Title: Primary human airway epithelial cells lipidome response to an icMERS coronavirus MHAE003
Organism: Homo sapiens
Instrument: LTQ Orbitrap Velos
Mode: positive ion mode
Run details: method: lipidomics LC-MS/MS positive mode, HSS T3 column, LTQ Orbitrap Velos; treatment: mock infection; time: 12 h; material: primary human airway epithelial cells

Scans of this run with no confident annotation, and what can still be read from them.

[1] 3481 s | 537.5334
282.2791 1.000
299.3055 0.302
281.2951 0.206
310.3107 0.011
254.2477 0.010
[M+H]+ of C34H68N2O2; probably N-[2-(hexadecanoylamino)ethyl]hexadecanamide, CCCCCCCCCCCCCCCC(=O)NCCNC(=O)CCCCCCCCCCCCCCC or a near isomer. Class: Fatty Acyls.
Structure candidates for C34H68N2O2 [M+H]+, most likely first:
  N-[2-(hexadecanoylamino)ethyl]hexadecanamide, CCCCCCCCCCCCCCCC(=O)NCCNC(=O)CCCCCCCCCCCCCCC, p=0.73
  2-hexyl-N-[2-(2-hexyldecanoylamino)ethyl]decanamide, CCCCCCCCC(CCCCCC)C(=O)NCCNC(=O)C(CCCCCC)CCCCCCCC, p=0.04
  something else, p=0.23
Peaks:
  299.3055: C18H39N2O+
  282.2791: C18H36NO+
  281.2951: C18H37N2+

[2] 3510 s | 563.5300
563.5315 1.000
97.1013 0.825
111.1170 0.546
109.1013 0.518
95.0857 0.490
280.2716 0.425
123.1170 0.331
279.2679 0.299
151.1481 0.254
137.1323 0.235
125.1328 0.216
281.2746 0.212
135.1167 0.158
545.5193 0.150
Precursor loses H2O to 545.5193. Small ions: 151.1481 C11H19+, 137.1323 C10H17+, 135.1167 C10H15+, 125.1328 C9H17+, 123.1170 C9H15+, 111.1170 C8H15+, 109.1013 C8H13+, 97.1013 C7H13+, 95.0857 C7H11+. Formula: undetermined. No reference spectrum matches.

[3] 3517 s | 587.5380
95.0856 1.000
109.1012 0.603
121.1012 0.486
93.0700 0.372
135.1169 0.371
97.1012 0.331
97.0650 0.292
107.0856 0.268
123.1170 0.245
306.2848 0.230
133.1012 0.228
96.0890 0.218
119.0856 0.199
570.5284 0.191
Best ion formula, uncertain: C39H71O3+.
Peaks:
  135.1169: C10H15+
  133.1012: C10H13+
  123.1170: C9H15+
  121.1012: C9H13+
  119.0856: C9H11+
  109.1012: C8H13+
  107.0856: C8H11+
  97.1012: C7H13+
  97.0650: C6H9O+
  95.0856: C7H11+
  93.0700: C7H9+

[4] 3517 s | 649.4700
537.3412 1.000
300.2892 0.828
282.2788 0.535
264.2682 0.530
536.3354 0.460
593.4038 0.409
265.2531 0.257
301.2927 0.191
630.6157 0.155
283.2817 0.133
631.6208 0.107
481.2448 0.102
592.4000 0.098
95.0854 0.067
Small ions: 95.0854 C7H11+. Formula: undetermined. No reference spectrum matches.

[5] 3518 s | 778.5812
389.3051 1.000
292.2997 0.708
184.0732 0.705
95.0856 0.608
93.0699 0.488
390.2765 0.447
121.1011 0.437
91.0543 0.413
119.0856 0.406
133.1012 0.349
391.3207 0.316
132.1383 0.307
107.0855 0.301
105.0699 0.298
Small ions: 133.1012 C10H13+, 132.1383 C7H18NO+, 121.1011 C9H13+, 119.0856 C9H11+, 107.0855 C8H11+, 105.0699 C8H9+, 95.0856 C7H11+, 93.0699 C7H9+, 91.0543 C7H7+. Formula: undetermined. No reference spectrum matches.

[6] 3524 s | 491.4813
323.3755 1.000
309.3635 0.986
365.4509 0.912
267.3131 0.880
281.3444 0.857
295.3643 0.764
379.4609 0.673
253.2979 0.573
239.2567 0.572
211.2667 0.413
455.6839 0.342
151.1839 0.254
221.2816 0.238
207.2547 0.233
Best ion formula, uncertain: C33H63O2+. A better scan would help confirm this. Some main peaks are unassigned, so the spectrum may be mixed.

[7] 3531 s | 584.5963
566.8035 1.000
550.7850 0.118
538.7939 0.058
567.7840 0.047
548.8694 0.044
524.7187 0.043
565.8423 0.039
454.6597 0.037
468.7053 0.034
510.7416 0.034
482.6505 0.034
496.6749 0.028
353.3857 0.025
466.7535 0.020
Best ion formula, uncertain: C37H78NO3+. A better scan would help confirm this. Some main peaks are unassigned, so the spectrum may be mixed.

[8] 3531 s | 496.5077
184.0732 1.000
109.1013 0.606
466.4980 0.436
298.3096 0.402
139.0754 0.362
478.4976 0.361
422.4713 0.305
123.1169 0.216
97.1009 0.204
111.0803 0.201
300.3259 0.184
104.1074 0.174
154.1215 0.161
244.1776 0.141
Precursor loses H2O to 478.4976, CH2O to 466.4980. Small ions: 123.1169 C9H15+, 109.1013 C8H13+, 104.1074 C5H14NO+, 97.1009 C7H13+. Formula: undetermined. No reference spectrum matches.

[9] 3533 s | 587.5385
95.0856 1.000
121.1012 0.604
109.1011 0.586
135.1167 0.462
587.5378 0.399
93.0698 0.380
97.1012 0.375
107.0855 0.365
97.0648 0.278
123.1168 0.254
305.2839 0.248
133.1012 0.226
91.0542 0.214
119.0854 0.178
Best ion formula, uncertain: C39H71O3+.
Peaks:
  587.5378: precursor
  305.2839: C21H37O+
  135.1167: C10H15+
  133.1012: C10H13+
  123.1168: C9H15+
  121.1012: C9H13+
  119.0854: C9H11+
  109.1011: C8H13+
  107.0855: C8H11+
  97.1012: C7H13+
  97.0648: C6H9O+
  95.0856: C7H11+
  93.0698: C7H9+
  91.0542: C7H7+

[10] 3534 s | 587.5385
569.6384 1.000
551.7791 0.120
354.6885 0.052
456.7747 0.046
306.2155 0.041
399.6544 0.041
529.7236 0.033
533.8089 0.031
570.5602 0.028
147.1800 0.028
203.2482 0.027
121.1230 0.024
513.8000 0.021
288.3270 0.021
Best ion formula, uncertain: C39H71O3+. A better scan would help confirm this. Some main peaks are unassigned, so the spectrum may be mixed.

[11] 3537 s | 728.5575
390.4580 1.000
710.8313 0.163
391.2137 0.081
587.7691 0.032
Best ion formula, uncertain: C41H79NO7P+. Some main peaks are unassigned, so the spectrum may be mixed.

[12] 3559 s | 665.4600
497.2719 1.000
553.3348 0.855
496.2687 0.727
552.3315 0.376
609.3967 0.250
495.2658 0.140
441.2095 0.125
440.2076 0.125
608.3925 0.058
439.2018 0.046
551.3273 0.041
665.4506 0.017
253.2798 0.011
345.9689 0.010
Best ion formula, uncertain: C42H64O4P+. What was isolated is the M+2 isotope of that ion.

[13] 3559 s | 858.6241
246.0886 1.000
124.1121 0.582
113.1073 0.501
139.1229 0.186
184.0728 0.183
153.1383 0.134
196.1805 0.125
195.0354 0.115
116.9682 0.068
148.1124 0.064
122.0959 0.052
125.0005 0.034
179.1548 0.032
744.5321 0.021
Small ions: 153.1383 C9H17N2+, 148.1124 C10H14N+, 139.1229 C8H15N2+, 124.1121 C8H14N+, 122.0959 C8H12N+, 113.1073 C6H13N2+. Formula: undetermined. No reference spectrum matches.

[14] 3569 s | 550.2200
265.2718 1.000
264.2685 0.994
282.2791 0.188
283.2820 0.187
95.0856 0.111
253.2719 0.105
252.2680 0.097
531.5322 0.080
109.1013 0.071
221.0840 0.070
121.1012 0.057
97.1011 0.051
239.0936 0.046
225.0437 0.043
Small ions: 121.1012 C9H13+, 109.1013 C8H13+, 97.1011 C7H13+, 95.0856 C7H11+. Formula: undetermined. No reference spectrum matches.

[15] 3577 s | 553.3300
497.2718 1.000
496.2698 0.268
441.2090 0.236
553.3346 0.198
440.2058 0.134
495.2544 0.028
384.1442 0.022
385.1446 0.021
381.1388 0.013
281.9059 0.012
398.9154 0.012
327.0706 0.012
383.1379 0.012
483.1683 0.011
Ranked ion formulas (unconfirmed): C37H45O4+ (46% of fragment height). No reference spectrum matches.

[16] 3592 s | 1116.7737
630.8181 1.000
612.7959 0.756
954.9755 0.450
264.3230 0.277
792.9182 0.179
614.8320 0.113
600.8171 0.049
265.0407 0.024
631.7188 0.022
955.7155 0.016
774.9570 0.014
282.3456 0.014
Best ion formula, uncertain: C60H110NO17+. A better scan would help confirm this. Some main peaks are unassigned, so the spectrum may be mixed.

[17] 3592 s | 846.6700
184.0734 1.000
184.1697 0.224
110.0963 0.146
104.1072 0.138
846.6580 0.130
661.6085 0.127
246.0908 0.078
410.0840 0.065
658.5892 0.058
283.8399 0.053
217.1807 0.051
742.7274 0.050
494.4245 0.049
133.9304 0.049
Small ions: 110.0963 C7H12N+, 104.1072 C5H14NO+. Formula: undetermined. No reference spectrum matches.

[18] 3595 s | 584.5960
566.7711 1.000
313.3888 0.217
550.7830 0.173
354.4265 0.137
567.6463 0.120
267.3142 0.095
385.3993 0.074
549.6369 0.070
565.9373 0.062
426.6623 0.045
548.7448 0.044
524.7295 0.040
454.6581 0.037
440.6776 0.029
Best ion formula, uncertain: C37H78NO3+. A better scan would help confirm this. Some main peaks are unassigned, so the spectrum may be mixed.

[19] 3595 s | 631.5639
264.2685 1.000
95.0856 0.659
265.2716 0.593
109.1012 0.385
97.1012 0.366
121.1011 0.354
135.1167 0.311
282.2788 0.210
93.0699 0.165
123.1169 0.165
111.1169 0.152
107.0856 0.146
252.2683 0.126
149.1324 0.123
Best ion formula, uncertain: C41H75O4+. A better scan would help confirm this.
Peaks:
  149.1324: C11H17+
  135.1167: C10H15+
  123.1169: C9H15+
  121.1011: C9H13+
  111.1169: C8H15+
  109.1012: C8H13+
  107.0856: C8H11+
  97.1012: C7H13+
  95.0856: C7H11+
  93.0699: C7H9+

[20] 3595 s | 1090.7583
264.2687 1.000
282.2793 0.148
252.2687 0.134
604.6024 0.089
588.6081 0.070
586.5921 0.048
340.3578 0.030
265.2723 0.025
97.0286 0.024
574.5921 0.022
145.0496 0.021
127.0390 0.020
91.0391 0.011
[M+H-H2O]+ of C58H109NO18; a weak lead is CCCCCCCCCCCCCC=CC(O)C(COC1OC(COC2OC(CO)C(OC3OC(CO)C(O)C(O)C3O)C(O)C2O)C(O)C(O)C1O)NC(=O)CCCCCCCCCCCCCCCCCCCCC or something close to it. Class: Sphingolipids.
Structure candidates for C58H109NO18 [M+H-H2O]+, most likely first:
  CCCCCCCCCCCCCC=CC(O)C(COC1OC(CO)C(OC2OC(CO)C(OC3OC(CO)C(O)C(O)C3O)C(O)C2O)C(O)C1O)NC(=O)CCCCCCCCCCCCCCCCCCCCC, p=0.05
  CCCCCCCCCCCCCC=CC(O)C(COC1OC(COC2OC(CO)C(OC3OC(CO)C(O)C(O)C3O)C(O)C2O)C(O)C(O)C1O)NC(=O)CCCCCCCCCCCCCCCCCCCCC, p=0.05
  something else, p=0.90
Peaks:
  604.6024: C40H78NO2+
  282.2793: C18H36NO+
  264.2687: C18H34N+
  252.2687: C17H34N+

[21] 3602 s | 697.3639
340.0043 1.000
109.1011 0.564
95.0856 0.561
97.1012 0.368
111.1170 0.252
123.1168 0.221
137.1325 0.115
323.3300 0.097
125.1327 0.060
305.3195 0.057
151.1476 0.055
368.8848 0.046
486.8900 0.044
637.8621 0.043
Small ions: 151.1476 C11H19+, 137.1325 C10H17+, 125.1327 C9H17+, 123.1168 C9H15+, 111.1170 C8H15+, 109.1011 C8H13+, 97.1012 C7H13+, 95.0856 C7H11+. Formula: undetermined. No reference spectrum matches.

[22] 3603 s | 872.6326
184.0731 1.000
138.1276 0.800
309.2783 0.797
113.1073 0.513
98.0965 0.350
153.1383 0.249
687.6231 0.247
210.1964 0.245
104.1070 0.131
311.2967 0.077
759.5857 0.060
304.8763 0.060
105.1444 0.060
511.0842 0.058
Probably PS 42:2, C48H90NO10P, as [M+H]+.
Peaks:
  309.2783: C20H37O2+
  184.0731: C5H15NO4P+
  138.1276: C9H16N+
  104.1070: C5H14NO+
  98.0965: C6H12N+

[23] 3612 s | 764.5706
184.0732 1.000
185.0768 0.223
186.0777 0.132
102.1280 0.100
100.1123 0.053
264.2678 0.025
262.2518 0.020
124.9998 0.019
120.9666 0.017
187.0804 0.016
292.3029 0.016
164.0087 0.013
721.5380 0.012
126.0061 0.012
Small ions: 102.1280 C6H16N+, 100.1123 C6H14N+. Formula: undetermined. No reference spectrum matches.

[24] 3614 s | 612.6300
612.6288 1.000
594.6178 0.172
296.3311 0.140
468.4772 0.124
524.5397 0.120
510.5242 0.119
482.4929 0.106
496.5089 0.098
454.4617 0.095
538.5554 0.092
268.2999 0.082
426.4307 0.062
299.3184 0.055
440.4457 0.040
Precursor loses H2O to 594.6178. Ranked ion formulas (unconfirmed): C39H82NO3+ (100% of fragment height). If right, neutral C39H81NO3, [M+H]+. Assuming C39H82NO3+: fragment formulas: 594.6178 C39H80NO2+, 538.5554 C35H72NO2+, 524.5397 C34H70NO2+, 510.5242 C33H68NO2+, 496.5089 C32H66NO2+, 482.4929 C31H64NO2+, 468.4772 C30H62NO2+, 454.4617 C29H60NO2+, 440.4457 C28H58NO2+, 426.4307 C27H56NO2+, 296.3311 C20H42N+, 268.2999 C18H38N+. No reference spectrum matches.

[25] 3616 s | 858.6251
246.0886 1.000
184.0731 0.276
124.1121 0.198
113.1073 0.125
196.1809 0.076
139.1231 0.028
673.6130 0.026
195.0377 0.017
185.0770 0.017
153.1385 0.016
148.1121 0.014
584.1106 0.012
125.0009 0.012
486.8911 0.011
Small ions: 124.1121 C8H14N+, 113.1073 C6H13N2+. Formula: undetermined. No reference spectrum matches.

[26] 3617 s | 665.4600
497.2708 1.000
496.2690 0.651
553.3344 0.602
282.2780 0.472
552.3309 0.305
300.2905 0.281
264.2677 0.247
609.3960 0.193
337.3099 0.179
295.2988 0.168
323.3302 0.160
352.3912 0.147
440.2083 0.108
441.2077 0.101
Best ion formula, uncertain: C42H64O4P+. What was isolated is the M+2 isotope of that ion.

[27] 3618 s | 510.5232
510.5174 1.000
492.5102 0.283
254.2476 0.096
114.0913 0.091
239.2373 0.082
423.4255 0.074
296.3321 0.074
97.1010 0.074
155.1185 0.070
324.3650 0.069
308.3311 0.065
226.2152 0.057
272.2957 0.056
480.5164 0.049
Small ions: 155.1185 C8H15N2O+, 97.1010 C7H13+. Formula: undetermined. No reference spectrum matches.

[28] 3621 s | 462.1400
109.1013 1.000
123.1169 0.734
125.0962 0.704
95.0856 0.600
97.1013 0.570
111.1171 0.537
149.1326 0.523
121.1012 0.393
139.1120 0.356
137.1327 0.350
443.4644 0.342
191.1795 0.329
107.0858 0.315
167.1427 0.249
Small ions: 149.1326 C11H17+, 137.1327 C10H17+, 123.1169 C9H15+, 121.1012 C9H13+, 111.1171 C8H15+, 109.1013 C8H13+, 107.0858 C8H11+, 97.1013 C7H13+, 95.0856 C7H11+. Ranked ion formulas (unconfirmed): C22H24NO10+ (92% of fragment height). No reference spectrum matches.

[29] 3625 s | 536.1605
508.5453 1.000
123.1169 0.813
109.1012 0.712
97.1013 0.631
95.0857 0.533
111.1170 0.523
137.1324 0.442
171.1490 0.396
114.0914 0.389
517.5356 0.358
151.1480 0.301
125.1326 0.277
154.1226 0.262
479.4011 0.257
Reads as siloxane background ion. A better scan would help confirm this.
